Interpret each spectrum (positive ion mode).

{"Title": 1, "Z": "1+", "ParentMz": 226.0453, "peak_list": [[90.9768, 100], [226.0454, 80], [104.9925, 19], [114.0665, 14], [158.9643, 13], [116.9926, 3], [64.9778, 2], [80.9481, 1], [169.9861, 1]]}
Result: Reads as inorganic or metal-containing ion. Estimated probability 0.80. Elutes at 0.4 min.

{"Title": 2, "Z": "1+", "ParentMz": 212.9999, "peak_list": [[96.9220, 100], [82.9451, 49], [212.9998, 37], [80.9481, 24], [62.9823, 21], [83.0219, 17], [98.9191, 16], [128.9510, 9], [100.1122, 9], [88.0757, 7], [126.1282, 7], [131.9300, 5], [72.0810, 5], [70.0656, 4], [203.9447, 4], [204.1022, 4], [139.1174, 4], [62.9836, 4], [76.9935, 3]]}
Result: Reads as inorganic or metal-containing ion. Estimated probability 0.80. Elutes at 0.3 min.

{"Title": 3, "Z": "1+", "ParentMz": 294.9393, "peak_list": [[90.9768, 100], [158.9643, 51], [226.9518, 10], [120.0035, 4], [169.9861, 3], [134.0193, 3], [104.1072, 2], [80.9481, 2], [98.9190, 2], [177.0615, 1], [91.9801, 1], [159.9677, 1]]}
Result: Reads as inorganic or metal-containing ion. Estimated probability 0.80. Elutes at 0.2 min.

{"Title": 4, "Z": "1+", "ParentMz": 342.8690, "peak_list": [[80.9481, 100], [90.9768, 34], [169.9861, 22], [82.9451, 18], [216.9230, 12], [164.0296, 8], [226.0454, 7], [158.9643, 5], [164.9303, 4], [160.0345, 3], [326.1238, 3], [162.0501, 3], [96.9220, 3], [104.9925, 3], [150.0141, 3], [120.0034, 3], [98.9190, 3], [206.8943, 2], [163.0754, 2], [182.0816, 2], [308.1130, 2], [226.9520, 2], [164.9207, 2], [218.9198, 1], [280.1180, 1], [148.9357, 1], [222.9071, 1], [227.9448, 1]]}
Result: Reads as inorganic or metal-containing ion. Estimated probability 0.80. Elutes at 0.3 min.

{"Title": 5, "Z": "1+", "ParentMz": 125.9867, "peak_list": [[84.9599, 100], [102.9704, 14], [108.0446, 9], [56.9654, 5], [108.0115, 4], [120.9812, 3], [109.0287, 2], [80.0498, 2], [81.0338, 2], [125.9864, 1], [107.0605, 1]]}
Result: Probably not a sample metabolite as such: calcium adduct ion, CaC3H4NO2+. Estimated probability 0.65. Elutes at 0.4 min.

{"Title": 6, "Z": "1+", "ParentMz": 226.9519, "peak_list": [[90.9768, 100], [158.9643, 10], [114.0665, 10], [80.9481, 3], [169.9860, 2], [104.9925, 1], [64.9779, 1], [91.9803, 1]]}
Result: Probably not a sample metabolite as such: salt cluster ion, C3H3O6Na4+. Estimated probability 0.97. Elutes at 0.4 min.

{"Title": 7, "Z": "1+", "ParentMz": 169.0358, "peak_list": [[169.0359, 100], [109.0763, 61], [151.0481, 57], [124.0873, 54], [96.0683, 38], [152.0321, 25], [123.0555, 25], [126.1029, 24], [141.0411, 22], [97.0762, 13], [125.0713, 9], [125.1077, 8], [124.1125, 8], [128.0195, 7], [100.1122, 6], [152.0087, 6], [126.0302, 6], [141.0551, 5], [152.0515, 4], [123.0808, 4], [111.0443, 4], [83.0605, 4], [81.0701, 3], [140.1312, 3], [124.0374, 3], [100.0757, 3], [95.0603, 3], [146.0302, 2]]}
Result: Ion formula C5H5N4O3+; adduct and structure open. Much of the strong signal is not assigned to this ion. Elutes at 0.4 min.

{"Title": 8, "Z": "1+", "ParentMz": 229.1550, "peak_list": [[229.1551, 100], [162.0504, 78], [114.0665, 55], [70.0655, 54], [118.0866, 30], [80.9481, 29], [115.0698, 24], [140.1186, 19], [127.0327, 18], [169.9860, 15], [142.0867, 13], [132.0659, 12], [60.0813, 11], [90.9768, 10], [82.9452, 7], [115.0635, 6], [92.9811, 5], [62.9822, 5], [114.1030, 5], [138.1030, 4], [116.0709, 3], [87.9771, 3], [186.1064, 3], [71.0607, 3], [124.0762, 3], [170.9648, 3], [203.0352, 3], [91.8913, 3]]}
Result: Tentative composition C11H21N2O3+. A better scan would help confirm this. Elutes at 0.3 min.

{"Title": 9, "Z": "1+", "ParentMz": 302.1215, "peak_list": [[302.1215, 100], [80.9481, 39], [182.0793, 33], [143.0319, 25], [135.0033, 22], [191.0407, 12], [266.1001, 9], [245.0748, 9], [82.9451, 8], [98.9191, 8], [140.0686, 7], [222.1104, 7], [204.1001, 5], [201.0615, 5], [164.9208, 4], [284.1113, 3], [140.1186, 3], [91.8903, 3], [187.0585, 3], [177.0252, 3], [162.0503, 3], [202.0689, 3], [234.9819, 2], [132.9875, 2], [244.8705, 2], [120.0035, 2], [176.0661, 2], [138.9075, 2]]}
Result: Ion formula C11H21NNaO7+; adduct and structure open. Estimated probability 0.93. Elutes at 0.3 min.
Peak formulas, by exact mass: 140.0686: C5H11NNaO2+ | 143.0319: C4H8NaO4+ | 182.0793: C7H13NNaO3+ | 187.0585: C6H12NaO5+ | 202.0689: C6H13NNaO5+ | 222.1104: C10H17NNaO3+ loss of CH4O4 | 284.1113: C11H19NNaO6+ loss of H2O | 302.1215: precursor

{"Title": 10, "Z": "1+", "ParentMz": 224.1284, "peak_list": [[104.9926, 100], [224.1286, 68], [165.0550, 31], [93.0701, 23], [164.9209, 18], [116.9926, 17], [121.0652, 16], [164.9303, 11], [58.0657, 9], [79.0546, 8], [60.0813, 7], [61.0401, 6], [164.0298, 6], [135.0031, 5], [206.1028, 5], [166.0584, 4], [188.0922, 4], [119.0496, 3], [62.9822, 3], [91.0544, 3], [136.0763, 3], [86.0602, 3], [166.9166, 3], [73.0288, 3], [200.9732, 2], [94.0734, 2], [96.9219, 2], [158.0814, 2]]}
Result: Tentative composition C12H18NO3+. Much of the strong signal is not assigned to this ion. Elutes at 0.3 min.

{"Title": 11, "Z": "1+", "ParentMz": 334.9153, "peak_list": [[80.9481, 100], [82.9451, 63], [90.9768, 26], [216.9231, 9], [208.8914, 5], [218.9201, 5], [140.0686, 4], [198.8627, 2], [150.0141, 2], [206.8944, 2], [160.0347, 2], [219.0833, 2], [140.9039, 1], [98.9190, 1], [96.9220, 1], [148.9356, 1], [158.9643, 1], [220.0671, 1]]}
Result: Reads as inorganic or metal-containing ion. Estimated probability 0.80. Elutes at 0.2 min.

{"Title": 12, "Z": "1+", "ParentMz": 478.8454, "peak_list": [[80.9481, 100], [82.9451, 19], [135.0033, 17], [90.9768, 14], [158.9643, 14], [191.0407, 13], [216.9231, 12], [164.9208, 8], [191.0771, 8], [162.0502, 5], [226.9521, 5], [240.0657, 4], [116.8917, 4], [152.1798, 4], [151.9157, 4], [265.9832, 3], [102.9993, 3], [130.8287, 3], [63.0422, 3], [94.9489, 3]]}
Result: Reads as inorganic or metal-containing ion. Estimated probability 0.65. Elutes at 0.3 min.

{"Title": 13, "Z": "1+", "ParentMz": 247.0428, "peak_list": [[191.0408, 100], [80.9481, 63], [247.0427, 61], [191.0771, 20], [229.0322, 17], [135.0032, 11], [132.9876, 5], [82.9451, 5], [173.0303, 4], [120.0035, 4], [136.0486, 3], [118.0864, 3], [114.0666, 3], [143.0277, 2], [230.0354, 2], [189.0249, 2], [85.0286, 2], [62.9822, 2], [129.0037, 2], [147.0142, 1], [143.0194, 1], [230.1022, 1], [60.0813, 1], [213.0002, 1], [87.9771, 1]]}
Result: Tentative composition C7H12NaO8+. The call may need more than this one scan. Much of the strong signal is not assigned to this ion. Elutes at 0.3 min.

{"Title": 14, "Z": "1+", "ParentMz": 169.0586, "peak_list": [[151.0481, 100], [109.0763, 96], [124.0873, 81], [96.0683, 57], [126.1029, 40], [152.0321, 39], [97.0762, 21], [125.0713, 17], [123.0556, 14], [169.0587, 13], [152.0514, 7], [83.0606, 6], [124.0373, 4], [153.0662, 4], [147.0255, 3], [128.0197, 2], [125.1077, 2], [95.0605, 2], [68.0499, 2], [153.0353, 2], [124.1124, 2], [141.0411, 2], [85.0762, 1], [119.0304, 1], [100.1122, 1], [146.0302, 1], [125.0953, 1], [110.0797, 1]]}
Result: Best structure, with high confidence: Glutamine, NC(=O)CCC(N)C(=O)O (C5H10N2O3, [M+Na]+). Elutes at 0.3 min.

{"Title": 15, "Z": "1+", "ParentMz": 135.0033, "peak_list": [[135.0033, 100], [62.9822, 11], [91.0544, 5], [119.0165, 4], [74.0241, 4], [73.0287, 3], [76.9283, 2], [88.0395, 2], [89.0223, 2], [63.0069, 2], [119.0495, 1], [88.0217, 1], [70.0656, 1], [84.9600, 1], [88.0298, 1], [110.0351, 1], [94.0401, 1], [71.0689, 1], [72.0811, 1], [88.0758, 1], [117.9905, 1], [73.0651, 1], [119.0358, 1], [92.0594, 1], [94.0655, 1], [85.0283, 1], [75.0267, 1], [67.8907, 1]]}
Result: No formula scored well. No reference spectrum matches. Elutes at 0.3 min.

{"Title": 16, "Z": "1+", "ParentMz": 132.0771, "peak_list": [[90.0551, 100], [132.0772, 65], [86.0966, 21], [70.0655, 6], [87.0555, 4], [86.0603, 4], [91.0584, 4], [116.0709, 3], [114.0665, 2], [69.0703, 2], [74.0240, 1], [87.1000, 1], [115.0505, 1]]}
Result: [M+H]+ of C4H9N3O2, probably Creatine, CN(CC(=O)O)C(=N)N. Estimated probability 0.89. Elutes at 0.3 min.
Ranked candidates for C4H9N3O2 [M+H]+: Creatine, CN(CC(=O)O)C(=N)N (0.89) | other (0.11)
Peak formulas, by exact mass: 87.0555: C3H7N2O+ loss of CH3NO | 90.0551: C3H8NO2+ loss of CH2N2 | 132.0772: precursor

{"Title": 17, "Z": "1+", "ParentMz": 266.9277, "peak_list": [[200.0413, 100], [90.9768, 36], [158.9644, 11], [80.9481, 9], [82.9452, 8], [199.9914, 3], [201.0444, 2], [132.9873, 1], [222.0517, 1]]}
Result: Reads as inorganic or metal-containing ion. A better scan would help confirm this. Estimated probability 0.78. Elutes at 0.2 min.

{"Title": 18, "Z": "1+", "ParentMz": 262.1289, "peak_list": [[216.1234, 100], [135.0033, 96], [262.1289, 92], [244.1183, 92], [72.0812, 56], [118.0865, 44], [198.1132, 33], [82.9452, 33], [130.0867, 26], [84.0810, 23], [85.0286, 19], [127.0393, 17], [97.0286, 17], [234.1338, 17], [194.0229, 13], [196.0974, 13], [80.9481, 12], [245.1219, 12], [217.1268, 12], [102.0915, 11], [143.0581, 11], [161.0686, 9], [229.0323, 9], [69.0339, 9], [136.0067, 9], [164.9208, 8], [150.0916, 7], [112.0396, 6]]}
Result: Tentative composition C11H20NO6+. Estimated probability 0.76. Elutes at 0.3 min.
Peak formulas, by exact mass: 69.0339: C4H5O+ | 72.0812: C4H10N+ | 84.0810: C5H10N+ | 85.0286: C4H5O2+ | 97.0286: C5H5O2+ | 102.0915: C5H12NO+ | 112.0396: C5H6NO2+ | 118.0865: C5H12NO2+ | 127.0393: C6H7O3+ | 130.0867: C6H12NO2+ | 150.0916: C9H12NO+ | 196.0974: C10H14NO3+ loss of CH6O3 | 198.1132: C10H16NO3+ loss of CH2O2 + H2O | 216.1234: C10H18NO4+ loss of CH2O2 | 234.1338: C10H20NO5+ loss of CO | 244.1183: C11H18NO5+ loss of H2O | 262.1289: precursor

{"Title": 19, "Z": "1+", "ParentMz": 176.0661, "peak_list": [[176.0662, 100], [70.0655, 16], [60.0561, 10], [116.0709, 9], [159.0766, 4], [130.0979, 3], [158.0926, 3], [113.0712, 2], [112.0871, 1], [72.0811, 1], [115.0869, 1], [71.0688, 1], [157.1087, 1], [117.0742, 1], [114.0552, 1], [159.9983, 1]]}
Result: Tentative composition C5H10N3O4+. May be an in-source fragment. Estimated probability 0.55. Elutes at 0.4 min.
Peak formulas, by exact mass: 70.0655: C4H8N+ | 72.0811: C4H10N+ | 176.0662: precursor

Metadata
Source: Homo sapiens
Acquired on: Q Exactive
Material: serum
Study: U19 T1000 Serum Untargeted Metabolomics
MassIVE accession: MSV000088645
